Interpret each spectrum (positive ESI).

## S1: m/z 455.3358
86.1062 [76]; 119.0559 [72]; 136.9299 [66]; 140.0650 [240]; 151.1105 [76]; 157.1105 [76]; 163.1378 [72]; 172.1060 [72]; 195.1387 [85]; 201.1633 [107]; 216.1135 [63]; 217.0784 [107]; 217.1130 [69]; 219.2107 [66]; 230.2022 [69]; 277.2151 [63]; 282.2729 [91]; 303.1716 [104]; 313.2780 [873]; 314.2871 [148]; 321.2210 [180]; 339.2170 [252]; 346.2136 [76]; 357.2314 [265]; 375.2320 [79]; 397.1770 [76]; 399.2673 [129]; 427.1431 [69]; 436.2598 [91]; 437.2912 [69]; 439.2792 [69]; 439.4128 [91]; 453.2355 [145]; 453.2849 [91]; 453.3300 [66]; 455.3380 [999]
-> Tentative composition C24H48NaO6+. A better scan would help confirm this. tR 6.4 min.

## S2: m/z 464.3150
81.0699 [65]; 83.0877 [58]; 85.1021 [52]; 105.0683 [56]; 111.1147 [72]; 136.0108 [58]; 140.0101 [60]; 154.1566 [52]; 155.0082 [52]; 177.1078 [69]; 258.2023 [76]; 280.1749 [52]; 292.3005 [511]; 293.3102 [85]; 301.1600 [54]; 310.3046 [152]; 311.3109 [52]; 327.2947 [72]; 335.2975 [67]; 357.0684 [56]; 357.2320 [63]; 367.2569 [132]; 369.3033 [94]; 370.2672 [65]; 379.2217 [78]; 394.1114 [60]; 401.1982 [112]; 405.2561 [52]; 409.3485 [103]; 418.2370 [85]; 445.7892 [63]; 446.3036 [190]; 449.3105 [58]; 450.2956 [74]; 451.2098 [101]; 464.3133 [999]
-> The ion is C23H47NO6P+. A better scan would help confirm this. tR 6.4 min.

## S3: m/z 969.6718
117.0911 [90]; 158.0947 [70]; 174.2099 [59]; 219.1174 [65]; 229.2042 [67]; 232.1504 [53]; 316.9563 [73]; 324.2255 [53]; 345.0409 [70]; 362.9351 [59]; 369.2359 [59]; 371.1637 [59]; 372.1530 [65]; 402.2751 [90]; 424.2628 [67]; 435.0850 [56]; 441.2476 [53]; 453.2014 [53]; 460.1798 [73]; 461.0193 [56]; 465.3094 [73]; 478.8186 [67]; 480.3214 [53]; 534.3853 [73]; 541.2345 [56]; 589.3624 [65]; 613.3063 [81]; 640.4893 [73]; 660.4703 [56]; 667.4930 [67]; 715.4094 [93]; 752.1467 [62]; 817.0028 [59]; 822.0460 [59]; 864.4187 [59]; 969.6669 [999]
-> Tentative composition C48H98NaO17+. Another ion of the same compound would help confirm this. tR 6.4 min.

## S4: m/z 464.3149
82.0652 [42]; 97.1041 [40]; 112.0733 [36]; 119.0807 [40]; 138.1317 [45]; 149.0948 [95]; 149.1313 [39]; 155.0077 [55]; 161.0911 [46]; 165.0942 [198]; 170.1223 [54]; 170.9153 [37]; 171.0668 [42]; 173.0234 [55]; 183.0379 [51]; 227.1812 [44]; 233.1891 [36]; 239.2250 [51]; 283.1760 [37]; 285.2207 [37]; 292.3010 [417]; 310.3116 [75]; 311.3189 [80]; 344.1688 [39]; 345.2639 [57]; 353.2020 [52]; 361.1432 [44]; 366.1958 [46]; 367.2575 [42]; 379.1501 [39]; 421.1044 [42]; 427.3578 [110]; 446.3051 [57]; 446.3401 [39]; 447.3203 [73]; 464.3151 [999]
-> The ion is C23H47NO6P+. A better scan would help confirm this. tR 6.5 min.

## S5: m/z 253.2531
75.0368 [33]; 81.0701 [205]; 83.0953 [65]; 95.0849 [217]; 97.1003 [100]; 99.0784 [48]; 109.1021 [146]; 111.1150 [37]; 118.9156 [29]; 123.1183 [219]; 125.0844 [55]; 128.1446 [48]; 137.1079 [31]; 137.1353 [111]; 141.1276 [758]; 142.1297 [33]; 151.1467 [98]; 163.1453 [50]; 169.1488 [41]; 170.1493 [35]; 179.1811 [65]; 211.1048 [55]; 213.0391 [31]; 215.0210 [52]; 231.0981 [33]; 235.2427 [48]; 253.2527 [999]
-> The ion is C17H33O+. A better scan would help confirm this. tR 6.5 min.

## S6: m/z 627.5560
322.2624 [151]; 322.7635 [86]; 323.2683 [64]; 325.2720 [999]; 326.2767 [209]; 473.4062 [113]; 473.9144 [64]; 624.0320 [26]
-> Tentative composition C38H75O6+. tR 6.6 min.

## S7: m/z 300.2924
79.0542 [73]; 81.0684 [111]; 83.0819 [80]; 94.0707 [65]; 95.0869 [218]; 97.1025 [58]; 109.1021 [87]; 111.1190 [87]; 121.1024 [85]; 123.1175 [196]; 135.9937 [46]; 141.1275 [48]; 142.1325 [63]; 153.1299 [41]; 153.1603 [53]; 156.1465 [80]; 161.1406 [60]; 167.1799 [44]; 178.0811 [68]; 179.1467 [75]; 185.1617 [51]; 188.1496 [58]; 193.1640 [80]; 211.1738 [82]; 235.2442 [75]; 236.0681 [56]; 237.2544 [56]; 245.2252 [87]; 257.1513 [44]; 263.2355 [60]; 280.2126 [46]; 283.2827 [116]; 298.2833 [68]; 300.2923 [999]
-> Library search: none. No confident formula. By mass alone: 79.0542 C6H7+. tR 6.6 min.

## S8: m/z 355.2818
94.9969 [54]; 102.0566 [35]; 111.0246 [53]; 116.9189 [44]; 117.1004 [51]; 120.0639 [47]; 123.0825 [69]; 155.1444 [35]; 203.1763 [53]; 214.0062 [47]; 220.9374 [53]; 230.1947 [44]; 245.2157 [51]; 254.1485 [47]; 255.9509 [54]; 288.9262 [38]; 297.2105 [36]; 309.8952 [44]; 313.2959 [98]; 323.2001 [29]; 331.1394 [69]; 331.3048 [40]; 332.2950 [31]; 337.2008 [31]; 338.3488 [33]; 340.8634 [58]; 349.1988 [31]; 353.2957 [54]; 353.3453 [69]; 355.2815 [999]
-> Tentative composition C19H40NaO4+. Another ion of the same compound would help confirm this. tR 6.6 min.

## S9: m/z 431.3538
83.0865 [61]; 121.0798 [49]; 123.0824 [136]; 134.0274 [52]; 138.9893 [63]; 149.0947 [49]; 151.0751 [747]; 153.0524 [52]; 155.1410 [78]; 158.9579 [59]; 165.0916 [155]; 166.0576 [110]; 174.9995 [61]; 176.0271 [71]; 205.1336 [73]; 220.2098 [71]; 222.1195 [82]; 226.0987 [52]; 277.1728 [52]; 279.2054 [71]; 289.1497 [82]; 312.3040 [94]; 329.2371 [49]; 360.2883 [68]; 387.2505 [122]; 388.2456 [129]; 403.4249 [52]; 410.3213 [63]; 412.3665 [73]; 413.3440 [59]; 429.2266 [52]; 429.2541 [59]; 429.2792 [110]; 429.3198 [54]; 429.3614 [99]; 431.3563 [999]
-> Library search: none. Formula candidates: C28H47O3+, score 0.34. By mass alone: 83.0865 C6H11+. tR 6.6 min.

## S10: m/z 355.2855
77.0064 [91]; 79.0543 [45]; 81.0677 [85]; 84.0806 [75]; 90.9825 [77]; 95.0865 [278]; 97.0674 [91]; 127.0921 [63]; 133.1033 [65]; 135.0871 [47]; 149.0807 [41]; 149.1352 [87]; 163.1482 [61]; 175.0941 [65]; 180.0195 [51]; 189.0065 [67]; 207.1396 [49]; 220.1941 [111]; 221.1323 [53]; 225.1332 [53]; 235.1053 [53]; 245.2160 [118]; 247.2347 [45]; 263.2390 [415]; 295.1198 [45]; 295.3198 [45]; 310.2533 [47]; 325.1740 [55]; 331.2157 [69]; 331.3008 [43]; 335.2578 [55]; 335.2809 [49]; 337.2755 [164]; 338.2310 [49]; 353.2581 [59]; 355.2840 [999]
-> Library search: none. No confident formula. Losses from the precursor: H2O to 337.2755. By mass alone: 163.1482 C12H19+, 95.0865 C7H11+, 84.0806 C5H10N+. Possible markers: 84.0806 (lysine or pipecolate immonium). tR 6.7 min.

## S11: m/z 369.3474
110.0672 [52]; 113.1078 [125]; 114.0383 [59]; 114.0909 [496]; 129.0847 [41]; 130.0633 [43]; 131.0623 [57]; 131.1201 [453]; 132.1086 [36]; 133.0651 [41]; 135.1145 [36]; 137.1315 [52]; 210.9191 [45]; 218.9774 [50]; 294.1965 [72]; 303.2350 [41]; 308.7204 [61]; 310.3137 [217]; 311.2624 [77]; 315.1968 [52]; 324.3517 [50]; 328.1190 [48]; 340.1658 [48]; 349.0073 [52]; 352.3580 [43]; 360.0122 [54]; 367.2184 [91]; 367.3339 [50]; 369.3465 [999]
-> C22H45N2O2+; most likely C22H44N2O2 as [M+H]+. No structure assigned. tR 6.7 min.

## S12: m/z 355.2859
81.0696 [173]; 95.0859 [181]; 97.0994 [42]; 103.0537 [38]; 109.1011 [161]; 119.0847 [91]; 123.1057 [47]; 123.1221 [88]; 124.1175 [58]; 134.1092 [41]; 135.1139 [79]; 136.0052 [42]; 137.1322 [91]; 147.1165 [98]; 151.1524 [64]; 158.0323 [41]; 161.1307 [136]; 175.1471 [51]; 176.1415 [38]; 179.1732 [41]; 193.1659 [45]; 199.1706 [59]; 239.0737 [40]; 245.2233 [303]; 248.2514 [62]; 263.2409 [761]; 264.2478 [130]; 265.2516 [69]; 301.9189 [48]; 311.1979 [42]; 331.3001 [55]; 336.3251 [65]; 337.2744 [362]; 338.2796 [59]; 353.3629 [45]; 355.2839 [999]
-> The ion is C21H39O4+. tR 6.7 min.

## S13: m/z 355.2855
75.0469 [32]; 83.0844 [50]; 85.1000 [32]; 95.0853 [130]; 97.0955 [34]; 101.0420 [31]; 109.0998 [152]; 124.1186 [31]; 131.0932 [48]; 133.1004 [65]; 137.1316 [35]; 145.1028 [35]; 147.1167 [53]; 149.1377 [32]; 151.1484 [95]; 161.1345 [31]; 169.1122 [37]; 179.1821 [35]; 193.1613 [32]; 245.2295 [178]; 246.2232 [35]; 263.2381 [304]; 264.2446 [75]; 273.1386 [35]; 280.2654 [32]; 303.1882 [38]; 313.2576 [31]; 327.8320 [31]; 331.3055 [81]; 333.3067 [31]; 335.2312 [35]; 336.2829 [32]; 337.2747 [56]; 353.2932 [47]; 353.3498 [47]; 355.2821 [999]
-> Likely the lipid MG 18:2 (C21H38O4, [M+H]+). tR 6.8 min.

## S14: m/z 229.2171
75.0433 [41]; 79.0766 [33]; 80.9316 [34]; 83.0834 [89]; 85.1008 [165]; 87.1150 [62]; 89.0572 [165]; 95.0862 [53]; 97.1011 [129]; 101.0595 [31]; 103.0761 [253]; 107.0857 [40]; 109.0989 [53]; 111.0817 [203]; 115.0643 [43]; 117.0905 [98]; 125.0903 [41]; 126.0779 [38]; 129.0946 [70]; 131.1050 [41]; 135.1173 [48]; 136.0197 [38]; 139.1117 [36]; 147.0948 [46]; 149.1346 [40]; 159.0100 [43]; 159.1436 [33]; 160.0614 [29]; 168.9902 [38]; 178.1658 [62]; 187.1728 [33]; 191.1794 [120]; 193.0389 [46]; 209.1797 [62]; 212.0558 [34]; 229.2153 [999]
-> The ion is C14H29O2+. tR 6.8 min.

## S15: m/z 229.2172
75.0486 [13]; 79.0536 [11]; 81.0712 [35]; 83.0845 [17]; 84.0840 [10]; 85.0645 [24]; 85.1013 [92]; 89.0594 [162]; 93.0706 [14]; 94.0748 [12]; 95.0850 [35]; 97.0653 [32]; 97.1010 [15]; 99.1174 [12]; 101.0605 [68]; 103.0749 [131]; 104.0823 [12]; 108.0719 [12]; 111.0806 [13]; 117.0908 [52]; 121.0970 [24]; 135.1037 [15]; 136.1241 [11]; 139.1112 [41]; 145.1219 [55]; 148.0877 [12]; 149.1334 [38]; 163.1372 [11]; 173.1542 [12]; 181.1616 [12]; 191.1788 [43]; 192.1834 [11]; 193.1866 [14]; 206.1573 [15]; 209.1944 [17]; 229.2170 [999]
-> Likely the lipid FA 14:0 (C14H28O2, [M+H]+). tR 6.8 min.

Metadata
Source: Homo sapiens
MS platform: impact
Extract: ethanol-water (9:1)
Method: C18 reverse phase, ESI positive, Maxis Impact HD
Time: day 24
Material: feces
Clinical group: healthy
Project: Malawi Legume Study
